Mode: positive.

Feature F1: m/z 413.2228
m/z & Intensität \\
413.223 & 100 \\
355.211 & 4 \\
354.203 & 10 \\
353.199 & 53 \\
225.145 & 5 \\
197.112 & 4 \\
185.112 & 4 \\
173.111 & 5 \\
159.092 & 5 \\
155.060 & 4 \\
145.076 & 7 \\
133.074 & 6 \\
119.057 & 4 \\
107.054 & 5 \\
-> Fragments with one fitting formula: 145.076 C9H9N2+. Formula: undetermined. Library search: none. Retention 5.4 min.

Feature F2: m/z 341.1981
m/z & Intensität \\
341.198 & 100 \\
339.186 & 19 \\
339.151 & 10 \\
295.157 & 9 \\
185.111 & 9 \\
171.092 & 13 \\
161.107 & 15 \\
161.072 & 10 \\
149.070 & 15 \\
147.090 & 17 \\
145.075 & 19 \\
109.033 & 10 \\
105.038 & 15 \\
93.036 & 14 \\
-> Fragments with one fitting formula: 161.107 C10H13N2+. Formula: undetermined. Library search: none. Retention 5.4 min.

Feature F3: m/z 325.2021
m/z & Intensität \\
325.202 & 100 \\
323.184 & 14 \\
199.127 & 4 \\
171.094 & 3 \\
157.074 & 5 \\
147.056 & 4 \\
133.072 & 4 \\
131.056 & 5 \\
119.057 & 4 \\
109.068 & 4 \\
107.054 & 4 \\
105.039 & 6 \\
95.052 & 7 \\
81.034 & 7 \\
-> Formula: undetermined. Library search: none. Retention 5.4 min.

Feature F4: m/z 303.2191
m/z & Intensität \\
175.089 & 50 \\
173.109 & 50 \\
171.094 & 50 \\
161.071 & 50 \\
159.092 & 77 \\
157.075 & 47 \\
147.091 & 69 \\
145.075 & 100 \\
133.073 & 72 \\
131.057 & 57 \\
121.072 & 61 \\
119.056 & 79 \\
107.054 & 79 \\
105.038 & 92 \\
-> Formula: undetermined. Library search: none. Retention 5.1 min.

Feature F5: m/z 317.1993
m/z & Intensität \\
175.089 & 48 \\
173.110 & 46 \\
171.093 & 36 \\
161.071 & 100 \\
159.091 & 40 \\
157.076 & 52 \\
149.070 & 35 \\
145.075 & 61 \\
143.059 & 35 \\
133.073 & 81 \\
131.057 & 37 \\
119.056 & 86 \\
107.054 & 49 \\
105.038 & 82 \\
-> Fragments with one fitting formula: 157.076 C10H9N2+. Formula: undetermined. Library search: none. Retention 5.5 min.

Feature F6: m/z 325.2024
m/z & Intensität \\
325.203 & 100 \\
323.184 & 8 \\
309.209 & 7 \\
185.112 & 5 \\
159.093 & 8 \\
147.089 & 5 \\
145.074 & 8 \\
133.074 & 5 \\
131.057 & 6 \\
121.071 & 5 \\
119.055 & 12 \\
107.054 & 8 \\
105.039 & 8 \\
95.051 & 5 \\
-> Formula: undetermined. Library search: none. Retention 5.4 min.

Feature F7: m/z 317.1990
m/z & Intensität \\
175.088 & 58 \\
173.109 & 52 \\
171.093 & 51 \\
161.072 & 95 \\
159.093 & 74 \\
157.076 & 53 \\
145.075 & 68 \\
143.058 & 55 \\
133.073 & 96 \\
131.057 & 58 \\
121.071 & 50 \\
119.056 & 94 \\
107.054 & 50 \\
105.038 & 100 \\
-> Fragments with one fitting formula: 157.076 C10H9N2+. Formula: undetermined. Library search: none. Retention 5.5 min.

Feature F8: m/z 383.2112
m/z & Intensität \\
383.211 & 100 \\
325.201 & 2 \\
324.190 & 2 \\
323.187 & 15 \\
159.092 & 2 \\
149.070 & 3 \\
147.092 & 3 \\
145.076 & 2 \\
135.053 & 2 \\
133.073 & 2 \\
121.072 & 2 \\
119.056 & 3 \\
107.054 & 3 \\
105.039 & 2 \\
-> Fragments with one fitting formula: 145.076 C9H9N2+. Formula: undetermined. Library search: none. Retention 5.2 min.

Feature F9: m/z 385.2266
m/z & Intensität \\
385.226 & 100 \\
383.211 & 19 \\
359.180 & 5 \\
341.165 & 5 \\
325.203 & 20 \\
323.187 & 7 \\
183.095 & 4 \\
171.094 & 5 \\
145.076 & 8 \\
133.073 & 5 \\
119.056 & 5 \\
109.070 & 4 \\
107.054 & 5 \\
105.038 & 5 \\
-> Fragments with one fitting formula: 145.076 C9H9N2+. Formula: undetermined. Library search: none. Retention 5.1 min.

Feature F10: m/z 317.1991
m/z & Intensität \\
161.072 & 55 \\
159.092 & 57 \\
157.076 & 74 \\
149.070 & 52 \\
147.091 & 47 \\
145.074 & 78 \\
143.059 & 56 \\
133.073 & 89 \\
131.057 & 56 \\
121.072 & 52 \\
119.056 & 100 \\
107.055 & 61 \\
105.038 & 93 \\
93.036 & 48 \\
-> Fragments with one fitting formula: 157.076 C10H9N2+. Formula: undetermined. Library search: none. Retention 5.4 min.

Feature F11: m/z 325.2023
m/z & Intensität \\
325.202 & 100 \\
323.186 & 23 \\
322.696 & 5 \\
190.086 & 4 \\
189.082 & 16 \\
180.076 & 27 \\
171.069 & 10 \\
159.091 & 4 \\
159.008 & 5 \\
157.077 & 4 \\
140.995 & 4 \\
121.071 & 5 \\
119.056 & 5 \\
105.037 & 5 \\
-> Fragments with one fitting formula: 157.077 C10H9N2+. Formula: undetermined. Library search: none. Retention 5.6 min.

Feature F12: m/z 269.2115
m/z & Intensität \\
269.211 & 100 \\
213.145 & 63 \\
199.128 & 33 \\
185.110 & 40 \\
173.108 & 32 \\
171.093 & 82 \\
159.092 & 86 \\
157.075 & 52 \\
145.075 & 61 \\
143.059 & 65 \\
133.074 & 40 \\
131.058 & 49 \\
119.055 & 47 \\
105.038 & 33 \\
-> Formula: undetermined. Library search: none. Retention 5.3 min.

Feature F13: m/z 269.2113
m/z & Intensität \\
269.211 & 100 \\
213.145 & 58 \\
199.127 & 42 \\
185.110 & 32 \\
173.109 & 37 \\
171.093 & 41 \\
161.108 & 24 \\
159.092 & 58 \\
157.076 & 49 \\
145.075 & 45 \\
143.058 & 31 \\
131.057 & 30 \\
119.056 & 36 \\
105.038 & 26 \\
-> Formula: undetermined. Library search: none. Retention 5.3 min.

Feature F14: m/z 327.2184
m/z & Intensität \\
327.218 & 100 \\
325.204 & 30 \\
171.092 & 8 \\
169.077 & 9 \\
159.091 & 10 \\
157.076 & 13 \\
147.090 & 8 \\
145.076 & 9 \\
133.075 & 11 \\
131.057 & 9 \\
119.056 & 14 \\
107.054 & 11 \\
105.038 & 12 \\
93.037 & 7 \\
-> Fragments with one fitting formula: 157.076 C10H9N2+, 145.076 C9H9N2+. Formula: undetermined. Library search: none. Retention 5.3 min.

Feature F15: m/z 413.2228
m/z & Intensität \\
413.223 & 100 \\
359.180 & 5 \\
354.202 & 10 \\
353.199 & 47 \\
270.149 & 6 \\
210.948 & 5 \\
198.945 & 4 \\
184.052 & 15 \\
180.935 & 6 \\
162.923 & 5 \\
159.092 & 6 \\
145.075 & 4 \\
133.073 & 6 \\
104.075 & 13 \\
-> Fragments with one fitting formula: 145.075 C9H9N2+. Formula: undetermined. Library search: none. Retention 5.6 min.

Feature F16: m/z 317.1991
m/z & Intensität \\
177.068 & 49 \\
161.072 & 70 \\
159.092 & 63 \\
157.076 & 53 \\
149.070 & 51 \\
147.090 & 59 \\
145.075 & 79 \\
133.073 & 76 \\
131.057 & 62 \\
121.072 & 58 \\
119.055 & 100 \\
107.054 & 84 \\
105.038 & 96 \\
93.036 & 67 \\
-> Fragments with one fitting formula: 157.076 C10H9N2+. Formula: undetermined. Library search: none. Retention 5.4 min.

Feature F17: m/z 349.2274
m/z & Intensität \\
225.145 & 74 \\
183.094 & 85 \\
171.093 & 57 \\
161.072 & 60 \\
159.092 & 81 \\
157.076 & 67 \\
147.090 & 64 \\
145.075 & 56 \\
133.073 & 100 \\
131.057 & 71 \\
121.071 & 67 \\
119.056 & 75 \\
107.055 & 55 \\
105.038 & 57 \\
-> Fragments with one fitting formula: 157.076 C10H9N2+. Formula: undetermined. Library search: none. Retention 5.1 min.

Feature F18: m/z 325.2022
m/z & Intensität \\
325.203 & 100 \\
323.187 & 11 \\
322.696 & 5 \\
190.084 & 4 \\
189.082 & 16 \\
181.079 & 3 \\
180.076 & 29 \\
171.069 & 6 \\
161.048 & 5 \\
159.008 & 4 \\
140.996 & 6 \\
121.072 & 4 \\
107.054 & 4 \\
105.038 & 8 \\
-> Formula: undetermined. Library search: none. Retention 5.6 min.

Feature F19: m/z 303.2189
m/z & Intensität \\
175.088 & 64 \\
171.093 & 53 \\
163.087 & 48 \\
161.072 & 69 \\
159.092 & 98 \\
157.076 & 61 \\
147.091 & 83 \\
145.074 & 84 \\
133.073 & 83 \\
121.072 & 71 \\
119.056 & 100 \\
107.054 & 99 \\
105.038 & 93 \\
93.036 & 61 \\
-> Fragments with one fitting formula: 157.076 C10H9N2+. Formula: undetermined. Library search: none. Retention 5.0 min.

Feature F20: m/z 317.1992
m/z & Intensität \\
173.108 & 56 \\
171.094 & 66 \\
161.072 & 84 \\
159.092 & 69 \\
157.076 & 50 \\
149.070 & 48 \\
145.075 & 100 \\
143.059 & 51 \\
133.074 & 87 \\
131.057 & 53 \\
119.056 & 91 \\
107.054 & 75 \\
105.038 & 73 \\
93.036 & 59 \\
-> Fragments with one fitting formula: 157.076 C10H9N2+. Formula: undetermined. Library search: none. Retention 5.5 min.

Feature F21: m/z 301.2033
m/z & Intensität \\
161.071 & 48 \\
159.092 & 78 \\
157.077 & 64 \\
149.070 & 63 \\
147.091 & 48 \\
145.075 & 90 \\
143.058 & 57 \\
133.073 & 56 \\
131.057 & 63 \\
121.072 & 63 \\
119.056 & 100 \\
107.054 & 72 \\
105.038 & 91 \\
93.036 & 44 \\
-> Formula: undetermined. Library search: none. Retention 5.3 min.

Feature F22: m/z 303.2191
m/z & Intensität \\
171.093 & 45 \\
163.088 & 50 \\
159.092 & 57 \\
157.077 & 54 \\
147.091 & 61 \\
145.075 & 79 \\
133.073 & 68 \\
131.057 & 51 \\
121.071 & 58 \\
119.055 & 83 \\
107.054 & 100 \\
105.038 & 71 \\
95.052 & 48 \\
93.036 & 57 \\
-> Formula: undetermined. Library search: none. Retention 5.5 min.

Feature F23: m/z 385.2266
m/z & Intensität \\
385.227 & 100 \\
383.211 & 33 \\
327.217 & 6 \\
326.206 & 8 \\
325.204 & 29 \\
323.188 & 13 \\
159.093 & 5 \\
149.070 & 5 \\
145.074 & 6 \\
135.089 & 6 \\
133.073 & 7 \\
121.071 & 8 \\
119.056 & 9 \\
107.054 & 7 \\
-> Losses from the precursor: C2H4O2 to 325.204. Formula: undetermined. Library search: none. Retention 5.1 min.

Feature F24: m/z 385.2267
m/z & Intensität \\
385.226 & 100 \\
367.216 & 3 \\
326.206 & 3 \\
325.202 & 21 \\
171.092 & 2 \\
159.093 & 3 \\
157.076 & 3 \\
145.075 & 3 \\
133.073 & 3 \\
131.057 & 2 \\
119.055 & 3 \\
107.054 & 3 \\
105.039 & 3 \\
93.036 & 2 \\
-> Losses from the precursor: H2O to 367.216. Fragments with one fitting formula: 157.076 C10H9N2+. Formula: undetermined. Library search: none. Retention 5.0 min.

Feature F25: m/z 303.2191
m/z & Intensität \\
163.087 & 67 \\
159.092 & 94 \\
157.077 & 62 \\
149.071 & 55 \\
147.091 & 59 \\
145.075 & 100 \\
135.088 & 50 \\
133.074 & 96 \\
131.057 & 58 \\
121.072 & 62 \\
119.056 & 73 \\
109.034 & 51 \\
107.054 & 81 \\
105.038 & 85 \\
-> Formula: undetermined. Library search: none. Retention 5.1 min.

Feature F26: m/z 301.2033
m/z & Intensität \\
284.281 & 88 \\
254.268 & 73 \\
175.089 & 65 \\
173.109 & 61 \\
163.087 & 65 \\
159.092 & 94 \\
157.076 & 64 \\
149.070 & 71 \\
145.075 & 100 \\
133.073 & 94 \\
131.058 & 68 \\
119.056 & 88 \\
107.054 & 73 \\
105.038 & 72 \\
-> Fragments with one fitting formula: 157.076 C10H9N2+. Formula: undetermined. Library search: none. Retention 5.2 min.

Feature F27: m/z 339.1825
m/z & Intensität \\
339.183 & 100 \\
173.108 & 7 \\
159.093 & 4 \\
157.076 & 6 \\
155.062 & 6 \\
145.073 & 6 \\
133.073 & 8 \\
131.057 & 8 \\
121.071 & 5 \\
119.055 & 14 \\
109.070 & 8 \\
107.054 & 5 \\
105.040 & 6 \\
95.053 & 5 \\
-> Fragments with one fitting formula: 157.076 C10H9N2+. Formula: undetermined. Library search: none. Retention 5.5 min.

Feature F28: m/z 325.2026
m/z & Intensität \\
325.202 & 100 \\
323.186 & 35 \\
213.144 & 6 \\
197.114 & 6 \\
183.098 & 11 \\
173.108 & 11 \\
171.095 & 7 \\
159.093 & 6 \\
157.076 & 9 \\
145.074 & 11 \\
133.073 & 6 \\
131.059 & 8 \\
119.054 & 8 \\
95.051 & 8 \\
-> Fragments with one fitting formula: 157.076 C10H9N2+. Formula: undetermined. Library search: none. Retention 5.5 min.

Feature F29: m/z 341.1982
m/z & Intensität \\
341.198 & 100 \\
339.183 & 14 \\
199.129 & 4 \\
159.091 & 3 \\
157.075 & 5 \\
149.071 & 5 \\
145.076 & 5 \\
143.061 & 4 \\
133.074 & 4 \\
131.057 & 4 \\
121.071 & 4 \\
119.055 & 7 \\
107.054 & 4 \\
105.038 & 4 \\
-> Fragments with one fitting formula: 145.076 C9H9N2+. Formula: undetermined. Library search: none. Retention 5.2 min.

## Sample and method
Sample origin: Sarcophyton glaucum
MS platform: maXis
Genotype: clade D
Material: soft coral tissue, dried
Extract: dichloromethane-methanol (1:1)
Method: C18 reverse phase, ESI positive, maXis
Latitude and longitude as deposited: 7.21 N, 134.38 E
Dataset: Sarcophyton coral samples from Palau
MassIVE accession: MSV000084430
